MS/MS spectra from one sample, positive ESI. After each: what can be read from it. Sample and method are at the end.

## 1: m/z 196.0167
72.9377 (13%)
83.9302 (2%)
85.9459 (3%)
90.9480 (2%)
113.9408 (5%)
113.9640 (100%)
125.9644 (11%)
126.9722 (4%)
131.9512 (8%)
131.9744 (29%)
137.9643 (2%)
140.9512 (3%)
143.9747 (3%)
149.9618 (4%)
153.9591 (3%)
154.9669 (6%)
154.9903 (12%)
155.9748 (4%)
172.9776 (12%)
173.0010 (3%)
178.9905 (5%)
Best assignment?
Likely inorganic or metal-containing ion. Estimated probability 0.80. Eluted at 661 s.

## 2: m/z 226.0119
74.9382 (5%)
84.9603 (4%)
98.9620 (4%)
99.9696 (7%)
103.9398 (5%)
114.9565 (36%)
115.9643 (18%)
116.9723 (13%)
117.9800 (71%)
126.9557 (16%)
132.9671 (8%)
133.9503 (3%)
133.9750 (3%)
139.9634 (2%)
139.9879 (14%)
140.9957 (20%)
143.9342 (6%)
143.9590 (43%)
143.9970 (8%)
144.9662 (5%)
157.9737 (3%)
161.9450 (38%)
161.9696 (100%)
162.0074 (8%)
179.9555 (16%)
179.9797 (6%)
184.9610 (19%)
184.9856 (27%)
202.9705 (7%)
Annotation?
Likely inorganic or metal-containing ion. Estimated probability 0.80. Eluted at 661 s.

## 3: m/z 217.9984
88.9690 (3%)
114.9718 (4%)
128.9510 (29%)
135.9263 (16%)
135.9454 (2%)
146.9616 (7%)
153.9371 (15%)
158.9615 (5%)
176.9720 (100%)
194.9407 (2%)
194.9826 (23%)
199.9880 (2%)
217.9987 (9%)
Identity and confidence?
Likely inorganic or metal-containing ion. Estimated probability 0.80. Eluted at 662 s.

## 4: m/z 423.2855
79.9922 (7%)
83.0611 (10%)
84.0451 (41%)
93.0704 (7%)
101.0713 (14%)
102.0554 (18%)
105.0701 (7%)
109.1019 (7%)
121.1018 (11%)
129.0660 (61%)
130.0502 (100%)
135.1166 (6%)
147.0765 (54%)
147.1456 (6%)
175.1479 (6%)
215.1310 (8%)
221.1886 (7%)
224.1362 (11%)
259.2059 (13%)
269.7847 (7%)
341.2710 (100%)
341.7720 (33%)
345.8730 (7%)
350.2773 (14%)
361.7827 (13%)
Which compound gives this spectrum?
Tentatively the lipid FA 18:3;O amide of glutamine (C23H38N2O5, [M+H]+). Estimated probability 0.50. Eluted at 662 s.
Peak formulas, by exact mass: 341.2710: C20H37O4+; 259.2059: C18H27O+; 175.1479: C13H19+; 147.0765: C5H11N2O3+; 135.1166: C10H15+; 130.0502: C5H8NO3+; 129.0660: C5H9N2O2+; 121.1018: C9H13+; 109.1019: C8H13+; 105.0701: C8H9+; 102.0554: C4H8NO2+; 101.0713: C4H9N2O+; 93.0704: C7H9+; 84.0451: C4H6NO+; 83.0611: C4H7N2+

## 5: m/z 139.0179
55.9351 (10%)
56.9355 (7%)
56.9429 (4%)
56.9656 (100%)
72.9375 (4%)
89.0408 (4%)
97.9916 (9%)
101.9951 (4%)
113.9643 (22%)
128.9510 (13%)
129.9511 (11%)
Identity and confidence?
Likely inorganic or metal-containing ion. Estimated probability 0.80. Eluted at 662 s.

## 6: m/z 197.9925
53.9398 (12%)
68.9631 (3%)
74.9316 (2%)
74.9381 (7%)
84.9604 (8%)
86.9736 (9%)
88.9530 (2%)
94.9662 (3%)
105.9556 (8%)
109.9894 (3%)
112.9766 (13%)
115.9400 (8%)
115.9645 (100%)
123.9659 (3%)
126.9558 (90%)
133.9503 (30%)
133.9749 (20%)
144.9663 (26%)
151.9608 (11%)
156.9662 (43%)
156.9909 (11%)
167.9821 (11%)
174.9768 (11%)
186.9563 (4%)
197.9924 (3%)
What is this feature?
Likely inorganic or metal-containing ion. Estimated probability 0.80. Eluted at 662 s.

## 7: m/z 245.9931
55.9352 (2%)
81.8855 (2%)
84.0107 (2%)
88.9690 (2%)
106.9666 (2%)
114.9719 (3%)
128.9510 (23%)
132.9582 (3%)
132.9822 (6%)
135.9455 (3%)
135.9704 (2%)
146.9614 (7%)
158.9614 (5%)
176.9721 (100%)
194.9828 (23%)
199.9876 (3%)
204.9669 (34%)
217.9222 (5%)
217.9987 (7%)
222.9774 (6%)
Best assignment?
Likely inorganic or metal-containing ion. Estimated probability 0.80. Eluted at 663 s.

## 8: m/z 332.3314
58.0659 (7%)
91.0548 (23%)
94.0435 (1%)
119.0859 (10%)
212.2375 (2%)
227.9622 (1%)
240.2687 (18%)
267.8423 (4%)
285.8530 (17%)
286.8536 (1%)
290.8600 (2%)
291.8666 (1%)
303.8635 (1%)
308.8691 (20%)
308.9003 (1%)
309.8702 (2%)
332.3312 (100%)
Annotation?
[M]+ of C23H42N; probably Benzyl-dimethyl-tetradecylammonium, CCCCCCCCCCCCCC[N+](C)(C)Cc1ccccc1 or a near isomer. Estimated probability 0.81. Eluted at 663 s.
Ranked candidates for C23H42N [M]+: Benzyl-dimethyl-tetradecylammonium, CCCCCCCCCCCCCC[N+](C)(C)Cc1ccccc1, p=0.81; other, p=0.19
Peak formulas, by exact mass: 332.3312: precursor; 240.2687: C16H34N+; 212.2375: C14H30N+; 119.0859: C9H11+; 91.0548: C7H7+; 58.0659: C3H8N+

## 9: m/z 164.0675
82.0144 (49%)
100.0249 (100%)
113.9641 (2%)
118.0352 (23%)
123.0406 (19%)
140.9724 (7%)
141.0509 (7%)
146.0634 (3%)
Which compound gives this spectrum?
Likely magnesium adduct ion: MgC6H10N3O+. Estimated probability 0.56. Eluted at 664 s.

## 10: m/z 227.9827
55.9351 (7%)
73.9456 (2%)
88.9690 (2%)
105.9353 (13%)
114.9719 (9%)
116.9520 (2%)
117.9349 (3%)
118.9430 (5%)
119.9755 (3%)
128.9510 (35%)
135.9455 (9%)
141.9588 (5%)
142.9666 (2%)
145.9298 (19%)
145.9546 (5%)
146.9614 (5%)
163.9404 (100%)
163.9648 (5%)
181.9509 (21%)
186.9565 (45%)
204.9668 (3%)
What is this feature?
Likely inorganic or metal-containing ion. Estimated probability 0.80. Eluted at 664 s.

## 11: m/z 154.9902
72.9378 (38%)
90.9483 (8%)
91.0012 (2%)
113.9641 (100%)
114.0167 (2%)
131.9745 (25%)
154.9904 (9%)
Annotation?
Likely inorganic or metal-containing ion. Estimated probability 0.80. Eluted at 664 s.

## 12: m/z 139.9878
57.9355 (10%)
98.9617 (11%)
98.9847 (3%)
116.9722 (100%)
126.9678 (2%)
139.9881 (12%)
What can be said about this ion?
Likely inorganic or metal-containing ion. Estimated probability 0.80. Eluted at 664 s.

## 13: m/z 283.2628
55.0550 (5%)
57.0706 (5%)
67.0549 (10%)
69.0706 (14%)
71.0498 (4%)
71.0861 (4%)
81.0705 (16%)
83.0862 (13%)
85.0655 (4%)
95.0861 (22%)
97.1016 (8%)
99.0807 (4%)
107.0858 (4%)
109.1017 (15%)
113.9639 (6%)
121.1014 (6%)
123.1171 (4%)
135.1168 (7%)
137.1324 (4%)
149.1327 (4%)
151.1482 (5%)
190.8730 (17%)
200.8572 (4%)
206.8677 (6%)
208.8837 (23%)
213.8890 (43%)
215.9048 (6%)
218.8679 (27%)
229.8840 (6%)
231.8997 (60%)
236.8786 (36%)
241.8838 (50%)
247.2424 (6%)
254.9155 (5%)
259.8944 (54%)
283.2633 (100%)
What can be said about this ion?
Best ion formula, uncertain: C18H35O2+. Much of the strong signal is not assigned to this ion. Eluted at 665 s.

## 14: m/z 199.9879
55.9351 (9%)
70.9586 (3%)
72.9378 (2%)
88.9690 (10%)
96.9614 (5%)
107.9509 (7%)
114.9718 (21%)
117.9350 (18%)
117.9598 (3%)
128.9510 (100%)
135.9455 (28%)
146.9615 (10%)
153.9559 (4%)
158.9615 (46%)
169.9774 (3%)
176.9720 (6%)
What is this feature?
Likely inorganic or metal-containing ion. Estimated probability 0.80. Eluted at 666 s.

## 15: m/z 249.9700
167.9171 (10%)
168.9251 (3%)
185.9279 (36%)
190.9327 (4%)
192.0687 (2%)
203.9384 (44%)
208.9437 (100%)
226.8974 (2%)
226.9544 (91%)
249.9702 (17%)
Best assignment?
Likely inorganic or metal-containing ion. Estimated probability 0.80. Eluted at 666 s.

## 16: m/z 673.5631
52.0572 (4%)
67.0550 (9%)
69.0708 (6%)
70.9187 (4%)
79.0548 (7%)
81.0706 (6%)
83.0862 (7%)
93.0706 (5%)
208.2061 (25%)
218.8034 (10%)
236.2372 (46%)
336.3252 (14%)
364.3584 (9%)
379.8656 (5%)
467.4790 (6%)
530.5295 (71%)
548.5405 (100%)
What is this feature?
Ion C38H78N2O5P+, likely [M+H]+ of C38H77N2O5P; structure open. Estimated probability 0.82. Eluted at 667 s.
Ranked candidates for C38H77N2O5P [M+H]+: CCCCCCCCCCCC=CC(O)C(COP(=O)(O)CCN)NC(=O)CCCCCCCCCCCCCCCCCCC (in silico), p=0.15; CCCCCCCCCC=CC(O)C(COP(=O)(O)CCN)NC(=O)CCCCCCCCCCCCCCCCCCCCC (in silico), p=0.03; other, p=0.82
Peak formulas, by exact mass: 548.5405: C36H70NO2+; 530.5295: C36H68NO+; 364.3584: C24H46NO+; 236.2372: C16H30N+; 208.2061: C14H26N+; 93.0706: C7H9+; 83.0862: C6H11+; 81.0706: C6H9+; 79.0548: C6H7+; 69.0708: C5H9+; 67.0550: C5H7+

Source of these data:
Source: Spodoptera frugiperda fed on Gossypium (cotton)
Mass spectrometer: Q Exactive
Preparation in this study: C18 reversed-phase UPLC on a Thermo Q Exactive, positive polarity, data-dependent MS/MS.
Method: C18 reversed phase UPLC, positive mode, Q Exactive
Material: larval midgut content
Data set: Massive Cotton pos gutcontent faeces
MassIVE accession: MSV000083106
